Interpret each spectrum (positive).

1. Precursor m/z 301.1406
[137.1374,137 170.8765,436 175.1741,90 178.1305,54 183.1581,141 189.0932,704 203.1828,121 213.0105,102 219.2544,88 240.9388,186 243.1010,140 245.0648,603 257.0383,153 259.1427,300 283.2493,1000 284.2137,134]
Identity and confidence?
Ion formula C16H22NaO4+; adduct and structure open. Another ion of the same compound would help confirm this. Elutes at 677 s.

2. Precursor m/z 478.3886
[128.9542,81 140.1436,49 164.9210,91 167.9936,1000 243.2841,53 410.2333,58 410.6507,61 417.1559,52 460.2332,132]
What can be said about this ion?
Best ion formula, uncertain: C29H52NO4+. This scan alone may not settle the call. Some main peaks are unassigned, so the spectrum may be mixed. Elutes at 677 s.

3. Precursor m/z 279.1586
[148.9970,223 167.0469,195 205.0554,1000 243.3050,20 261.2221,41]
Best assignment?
Ion formula C16H23O4+; adduct and structure open. This scan alone may not settle the call. Some main peaks are unassigned, so the spectrum may be mixed. Elutes at 685 s.

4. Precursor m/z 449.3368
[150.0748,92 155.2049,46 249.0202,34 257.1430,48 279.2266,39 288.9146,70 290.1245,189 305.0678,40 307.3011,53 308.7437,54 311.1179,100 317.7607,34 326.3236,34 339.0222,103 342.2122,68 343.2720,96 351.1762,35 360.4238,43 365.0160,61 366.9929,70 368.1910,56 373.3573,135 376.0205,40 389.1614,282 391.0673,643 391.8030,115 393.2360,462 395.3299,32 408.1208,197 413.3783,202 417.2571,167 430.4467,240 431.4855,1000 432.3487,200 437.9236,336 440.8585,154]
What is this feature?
Ion formula C26H45N2O4+; adduct and structure open. This scan alone may not settle the call. Some main peaks are unassigned, so the spectrum may be mixed. Elutes at 685 s.

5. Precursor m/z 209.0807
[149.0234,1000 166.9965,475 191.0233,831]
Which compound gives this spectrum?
Ion C11H13O4+, likely [M+H]+ of C11H12O4; structure open. Some main peaks are unassigned, so the spectrum may be mixed. Elutes at 688 s.

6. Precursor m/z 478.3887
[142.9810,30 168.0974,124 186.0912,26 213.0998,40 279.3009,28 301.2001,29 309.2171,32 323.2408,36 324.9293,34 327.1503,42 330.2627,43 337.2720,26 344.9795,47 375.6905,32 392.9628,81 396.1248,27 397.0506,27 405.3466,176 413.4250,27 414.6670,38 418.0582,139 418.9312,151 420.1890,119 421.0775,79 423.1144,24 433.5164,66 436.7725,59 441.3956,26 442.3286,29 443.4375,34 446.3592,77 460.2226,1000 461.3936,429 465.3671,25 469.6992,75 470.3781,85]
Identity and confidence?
Best ion formula, uncertain: C29H52NO4+. Some main peaks are unassigned, so the spectrum may be mixed. Elutes at 688 s.

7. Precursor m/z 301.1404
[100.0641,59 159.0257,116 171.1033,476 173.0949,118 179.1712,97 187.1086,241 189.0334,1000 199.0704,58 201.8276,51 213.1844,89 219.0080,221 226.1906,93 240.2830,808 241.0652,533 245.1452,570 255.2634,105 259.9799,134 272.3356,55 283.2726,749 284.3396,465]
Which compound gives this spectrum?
Best ion formula, uncertain: C16H22NaO4+. This scan alone may not settle the call. Elutes at 691 s.

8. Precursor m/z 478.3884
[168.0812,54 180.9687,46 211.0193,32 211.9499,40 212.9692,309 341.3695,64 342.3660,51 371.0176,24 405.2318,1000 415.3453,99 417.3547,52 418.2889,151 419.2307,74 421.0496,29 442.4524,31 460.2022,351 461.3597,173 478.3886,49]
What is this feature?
Best ion formula, uncertain: C29H52NO4+. This scan alone may not settle the call. Some main peaks are unassigned, so the spectrum may be mixed. Elutes at 699 s.

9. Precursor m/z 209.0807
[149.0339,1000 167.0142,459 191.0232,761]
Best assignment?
Best ion formula, uncertain: C11H13O4+. This scan alone may not settle the call. Some main peaks are unassigned, so the spectrum may be mixed. Elutes at 702 s.

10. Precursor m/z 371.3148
[101.0595,424[C5H9O2+] 111.0440,943[C6H7O2+] 129.0546,1000[C6H9O3+] 133.0864,63 147.0651,126[C6H11O4+] 266.9984,57 268.2602,22 285.0056,28 325.3238,34 355.0692,33]
What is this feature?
[M+H]+ of C22H42O4, probably Di(2-ethylhexyl) adipate, CCCCC(CC)COC(=O)CCCCC(=O)OCC(CC)CCCC. Elutes at 707 s.
Candidates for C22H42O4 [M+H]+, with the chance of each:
  Di(2-ethylhexyl) adipate, CCCCC(CC)COC(=O)CCCCC(=O)OCC(CC)CCCC: 0.75
  Dioctyl adipate, CCCCCCCCOC(=O)CCCCC(=O)OCCCCCCCC: 0.07
  other: 0.18

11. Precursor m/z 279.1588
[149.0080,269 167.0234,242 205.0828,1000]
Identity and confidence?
Best ion formula, uncertain: C16H23O4+. Some main peaks are unassigned, so the spectrum may be mixed. Elutes at 709 s.

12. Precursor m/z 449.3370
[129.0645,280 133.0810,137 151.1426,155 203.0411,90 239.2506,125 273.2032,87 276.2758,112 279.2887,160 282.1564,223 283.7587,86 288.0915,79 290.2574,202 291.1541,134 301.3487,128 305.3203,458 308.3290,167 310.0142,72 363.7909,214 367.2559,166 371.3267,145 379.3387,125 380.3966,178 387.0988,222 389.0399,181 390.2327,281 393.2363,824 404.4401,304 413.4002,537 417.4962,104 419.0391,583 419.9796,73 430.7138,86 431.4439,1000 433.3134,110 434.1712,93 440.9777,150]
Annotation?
Ion formula C26H45N2O4+; adduct and structure open. This scan alone may not settle the call. Some main peaks are unassigned, so the spectrum may be mixed. Elutes at 710 s.

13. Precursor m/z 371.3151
[101.0595,468[C5H9O2+] 111.0440,991[C6H7O2+] 128.9534,28 129.0547,1000[C6H9O3+] 133.0860,90 147.0652,102[C6H11O4+] 164.9176,26 209.7989,20 266.9987,57 268.2636,29 285.0110,42 325.3303,38 326.3760,23]
Best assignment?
Tentatively Di(2-ethylhexyl) adipate, CCCCC(CC)COC(=O)CCCCC(=O)OCC(CC)CCCC (C22H42O4, [M+H]+). Elutes at 716 s.
Candidates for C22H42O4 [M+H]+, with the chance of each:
  Di(2-ethylhexyl) adipate, CCCCC(CC)COC(=O)CCCCC(=O)OCC(CC)CCCC: 0.66
  Dioctyl adipate, CCCCCCCCOC(=O)CCCCC(=O)OCCCCCCCC: 0.11
  other: 0.23

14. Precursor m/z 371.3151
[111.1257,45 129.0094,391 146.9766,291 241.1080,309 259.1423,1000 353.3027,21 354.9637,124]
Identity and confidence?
Ion formula C22H43O4+; adduct and structure open. This scan alone may not settle the call. Some main peaks are unassigned, so the spectrum may be mixed. Elutes at 717 s.

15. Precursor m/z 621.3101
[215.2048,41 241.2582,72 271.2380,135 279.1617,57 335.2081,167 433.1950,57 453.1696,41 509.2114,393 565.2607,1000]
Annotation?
Ion formula C33H51O7P2+; adduct and structure open. This scan alone may not settle the call. Elutes at 719 s.

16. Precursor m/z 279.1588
[92.9608,22 104.9071,24 149.0234,1000[C8H5O3+] 159.0797,56[C11H11O+] 197.1323,62[C15H17+ (loss of CH6O4)] 205.0415,75 215.1430,121[C15H19O+ (loss of CH2O2 + H2O)] 223.0522,864 261.2234,23]
Which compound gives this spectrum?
Tentatively Dibutyl phthalate, CCCCOC(=O)c1ccccc1C(=O)OCCCC or a related isomer (C16H22O4, [M+H]+). Elutes at 719 s.
Candidates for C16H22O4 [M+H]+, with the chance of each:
  Dibutyl phthalate, CCCCOC(=O)c1ccccc1C(=O)OCCCC: 0.52
  Diisobutyl phthalate, CC(C)COC(=O)c1ccccc1C(=O)OCC(C)C: 0.09
  Octyl hydrogen phthalate, CCCCCCCCOC(=O)c1ccccc1C(=O)O: 0.04
  other: 0.35

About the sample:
Instrument: LTQ Velos ETD
Run type: pooled QC
Method: LC-MS/MS lipidomics, positive mode
Title: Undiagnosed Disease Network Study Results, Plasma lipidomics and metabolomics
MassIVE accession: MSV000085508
